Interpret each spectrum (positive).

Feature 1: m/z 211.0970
(87.044, 17%) C4H7O2+ (C7H8O2 lost), (89.060, 14%) C4H9O2+ (C7H6O2 lost), (105.034, 51%) C7H5O+ (C4H10O3 lost), (113.964, 13%), (133.086, 11%), (149.060, 100%) C9H9O2+ (C2H6O2 lost), (150.063, 10%), (167.071, 5%) C9H11O3+ (C2H4O lost), (170.915, 7%), (175.097, 6%), (187.917, 11%), (188.925, 8%), (193.930, 33%), (195.124, 9%)
-> Tentatively 2-(2-Hydroxyethoxy)ethyl benzoate, O=C(OCCOCCO)c1ccccc1 or a related isomer (C11H14O4, [M+H]+). Class: Benzene and substituted derivatives. (p = 0.52). Eluted at 9 s.
Candidates for C11H14O4 [M+H]+, with the chance of each: 2-(2-Hydroxyethoxy)ethyl benzoate, O=C(OCCOCCO)c1ccccc1: 0.43; something else: 0.57

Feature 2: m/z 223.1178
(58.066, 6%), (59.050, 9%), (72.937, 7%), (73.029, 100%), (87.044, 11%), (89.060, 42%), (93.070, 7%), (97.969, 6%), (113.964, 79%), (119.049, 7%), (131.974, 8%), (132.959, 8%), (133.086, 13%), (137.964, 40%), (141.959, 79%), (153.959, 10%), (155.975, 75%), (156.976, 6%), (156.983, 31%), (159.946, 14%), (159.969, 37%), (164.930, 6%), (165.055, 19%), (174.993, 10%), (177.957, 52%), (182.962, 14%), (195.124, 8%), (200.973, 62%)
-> Likely 2-[2-[2-(2-hydroxyethoxy)ethoxy]ethoxy]ethyl formate, O=COCCOCCOCCOCCO (C9H18O6, [M+H]+). Some main peaks are unassigned, so the spectrum may be mixed. Eluted at 9 s.

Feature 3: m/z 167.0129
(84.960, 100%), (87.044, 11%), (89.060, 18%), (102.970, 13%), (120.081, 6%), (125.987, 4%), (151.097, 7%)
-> Likely inorganic or metal-containing ion. (p = 0.80). Eluted at 10 s.

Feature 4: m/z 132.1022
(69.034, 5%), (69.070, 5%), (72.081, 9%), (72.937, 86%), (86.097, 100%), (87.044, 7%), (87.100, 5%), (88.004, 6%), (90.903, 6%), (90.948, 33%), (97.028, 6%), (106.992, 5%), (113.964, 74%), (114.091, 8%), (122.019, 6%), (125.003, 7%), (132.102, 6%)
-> Likely formula C6H13NO2 ([M+H]+, ion C6H14NO2+). Some main peaks are unassigned, so the spectrum may be mixed. Eluted at 11 s.

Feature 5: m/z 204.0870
(55.935, 12%), (60.045, 100%) C2H6NO+ (C6H8O4 lost), (73.029, 9%) C3H5O2+ (C5H9NO3 lost), (81.034, 19%) C5H5O+ (C3H9NO4 lost), (84.045, 8%) C4H6NO+ (C4H8O4 lost), (85.028, 21%) C4H5O2+ (C4H9NO3 lost), (90.948, 12%), (97.029, 15%) C5H5O2+ (C3H9NO3 lost), (102.055, 9%) C4H8NO2+ (C4H6O3 lost), (105.070, 11%), (109.028, 8%) C6H5O2+ (C2H9NO3 lost), (109.065, 18%) C7H9O+ (CH5NO4 lost), (114.055, 19%) C5H8NO2+ (C3H6O3 lost), (123.081, 35%), (126.055, 16%) C6H8NO2+ (C2H6O3 lost), (127.039, 10%) C6H7O3+ (C2H7NO2 lost), (128.951, 23%), (138.055, 9%) C7H8NO2+ (CH6O3 lost), (141.091, 12%), (145.050, 9%) C6H9O4+ (C2H5NO lost), (151.075, 13%), (163.940, 34%), (169.086, 22%), (176.972, 8%), (183.795, 8%), (187.097, 14%), (189.112, 10%), (204.087, 23%) C8H14NO5+ precursor
-> Composition C8H14NO5+; not identified further. A better scan would help confirm this. (p = 0.96). Eluted at 11 s.

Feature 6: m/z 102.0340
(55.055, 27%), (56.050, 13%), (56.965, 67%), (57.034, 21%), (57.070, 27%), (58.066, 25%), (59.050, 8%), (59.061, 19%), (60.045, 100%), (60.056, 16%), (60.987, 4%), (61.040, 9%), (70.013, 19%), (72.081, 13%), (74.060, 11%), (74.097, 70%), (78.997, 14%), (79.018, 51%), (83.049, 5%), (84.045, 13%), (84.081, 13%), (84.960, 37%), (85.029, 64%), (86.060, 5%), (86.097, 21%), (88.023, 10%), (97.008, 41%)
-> Not annotated. Eluted at 11 s.

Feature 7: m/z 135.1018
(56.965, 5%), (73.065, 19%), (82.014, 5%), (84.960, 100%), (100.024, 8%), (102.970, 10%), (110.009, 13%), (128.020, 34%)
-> Likely formula C6H14O3 ([M+H]+, ion C6H15O3+). Some main peaks are unassigned, so the spectrum may be mixed. Eluted at 12 s.

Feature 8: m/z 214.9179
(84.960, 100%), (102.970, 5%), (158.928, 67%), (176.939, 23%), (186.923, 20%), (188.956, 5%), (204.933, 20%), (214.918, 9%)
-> Likely inorganic or metal-containing ion. (p = 0.80). Eluted at 13 s.

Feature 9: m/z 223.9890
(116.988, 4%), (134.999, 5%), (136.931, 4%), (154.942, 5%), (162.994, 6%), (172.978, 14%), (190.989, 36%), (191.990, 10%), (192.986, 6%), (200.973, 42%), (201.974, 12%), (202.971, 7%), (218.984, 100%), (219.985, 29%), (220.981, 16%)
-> Likely metal adduct ion. (p = 0.58). Eluted at 13 s.

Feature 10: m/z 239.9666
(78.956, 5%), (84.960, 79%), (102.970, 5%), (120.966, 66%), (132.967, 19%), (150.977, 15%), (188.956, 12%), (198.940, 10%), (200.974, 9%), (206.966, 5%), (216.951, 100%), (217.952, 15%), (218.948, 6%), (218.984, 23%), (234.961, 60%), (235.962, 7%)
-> Likely inorganic or metal-containing ion. (p = 0.80). Eluted at 14 s.

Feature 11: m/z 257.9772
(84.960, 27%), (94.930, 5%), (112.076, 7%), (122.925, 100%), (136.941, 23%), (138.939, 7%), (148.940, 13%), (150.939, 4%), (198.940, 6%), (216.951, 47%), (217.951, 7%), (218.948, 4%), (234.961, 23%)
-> Likely inorganic or metal-containing ion. (p = 0.80). Eluted at 14 s.

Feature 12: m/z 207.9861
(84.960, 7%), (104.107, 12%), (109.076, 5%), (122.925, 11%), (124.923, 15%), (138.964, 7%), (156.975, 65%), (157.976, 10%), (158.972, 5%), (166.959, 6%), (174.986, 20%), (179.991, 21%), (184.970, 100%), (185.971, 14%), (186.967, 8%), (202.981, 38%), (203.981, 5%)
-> Likely inorganic or metal-containing ion. (p = 0.80). Eluted at 14 s.

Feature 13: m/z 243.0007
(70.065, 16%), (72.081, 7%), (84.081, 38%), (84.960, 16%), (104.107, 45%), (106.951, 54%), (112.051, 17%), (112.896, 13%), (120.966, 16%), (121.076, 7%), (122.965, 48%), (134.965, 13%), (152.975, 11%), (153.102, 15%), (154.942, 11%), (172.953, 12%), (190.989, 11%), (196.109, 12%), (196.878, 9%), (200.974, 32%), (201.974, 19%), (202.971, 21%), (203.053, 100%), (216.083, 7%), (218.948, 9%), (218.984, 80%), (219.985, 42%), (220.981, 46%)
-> Likely inorganic or metal-containing ion. (p = 0.65). Eluted at 14 s.

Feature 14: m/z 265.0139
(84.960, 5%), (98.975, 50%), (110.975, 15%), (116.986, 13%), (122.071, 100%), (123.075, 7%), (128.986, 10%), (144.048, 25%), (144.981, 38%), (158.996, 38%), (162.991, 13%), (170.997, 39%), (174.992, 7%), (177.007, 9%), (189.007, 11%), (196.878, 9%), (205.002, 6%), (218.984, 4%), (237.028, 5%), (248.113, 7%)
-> Likely calcium adduct ion: CaC12H10O3Na+. (p = 0.73). Eluted at 14 s.

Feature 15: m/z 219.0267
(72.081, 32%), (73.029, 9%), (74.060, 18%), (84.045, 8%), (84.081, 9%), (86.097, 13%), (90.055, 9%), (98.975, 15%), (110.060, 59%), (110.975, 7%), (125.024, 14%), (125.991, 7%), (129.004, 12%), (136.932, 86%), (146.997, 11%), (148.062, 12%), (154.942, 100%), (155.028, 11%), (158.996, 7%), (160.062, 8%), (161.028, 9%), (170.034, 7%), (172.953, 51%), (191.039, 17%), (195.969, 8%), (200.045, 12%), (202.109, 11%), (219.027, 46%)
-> By mass alone: 125.024 C6H5O3+, 90.055 C3H8NO2+, 84.045 C4H6NO+, 74.060 C3H8NO+, 73.029 C3H5O2+. Eluted at 15 s.

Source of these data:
Source: Homo sapiens
Acquired on: Q Exactive
Study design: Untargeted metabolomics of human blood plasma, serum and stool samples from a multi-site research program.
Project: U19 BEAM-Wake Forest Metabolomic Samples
